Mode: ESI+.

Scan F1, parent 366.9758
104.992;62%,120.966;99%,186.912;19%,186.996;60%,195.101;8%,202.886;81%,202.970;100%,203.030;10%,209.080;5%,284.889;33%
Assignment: Reads as salt cluster ion (C6H12O10PNa4+). Retention 2.8 min.

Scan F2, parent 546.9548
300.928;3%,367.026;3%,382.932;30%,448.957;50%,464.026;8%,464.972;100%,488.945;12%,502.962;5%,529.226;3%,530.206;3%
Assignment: Likely inorganic or metal-containing ion. Retention 2.8 min.

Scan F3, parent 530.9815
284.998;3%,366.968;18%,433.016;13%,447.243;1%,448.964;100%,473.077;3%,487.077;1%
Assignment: Likely inorganic or metal-containing ion. Retention 2.8 min.

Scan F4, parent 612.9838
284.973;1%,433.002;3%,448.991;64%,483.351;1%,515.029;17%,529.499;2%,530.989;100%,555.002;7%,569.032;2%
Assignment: Likely inorganic or metal-containing ion. This scan alone may not settle the call. Retention 2.8 min.

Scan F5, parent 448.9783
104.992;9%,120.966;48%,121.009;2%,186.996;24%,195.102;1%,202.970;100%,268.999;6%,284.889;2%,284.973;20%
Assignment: Likely inorganic or metal-containing ion. Retention 2.6 min.

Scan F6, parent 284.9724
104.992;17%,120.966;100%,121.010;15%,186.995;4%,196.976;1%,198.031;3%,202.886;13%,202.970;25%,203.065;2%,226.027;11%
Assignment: Likely inorganic or metal-containing ion. Retention 2.6 min.

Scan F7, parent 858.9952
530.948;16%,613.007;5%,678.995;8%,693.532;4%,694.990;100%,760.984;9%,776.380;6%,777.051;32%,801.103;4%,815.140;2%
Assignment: Reads as salt cluster ion (C20H30O20Na10K+). This scan alone may not settle the call. Retention 2.7 min.

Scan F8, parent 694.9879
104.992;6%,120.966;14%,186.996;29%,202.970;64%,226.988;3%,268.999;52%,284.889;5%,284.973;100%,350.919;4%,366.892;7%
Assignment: Likely inorganic or metal-containing ion. Retention 2.8 min.

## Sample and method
Source: Homo sapiens
Instrument: LTQ Velos ETD
Material: blood plasma
Method: LC-MS/MS lipidomics positive mode
Clinical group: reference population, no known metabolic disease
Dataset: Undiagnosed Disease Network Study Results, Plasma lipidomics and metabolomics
Tags: metabolomics, lipidomics, rare disease, undiagnosed diseases, plasma
Accession: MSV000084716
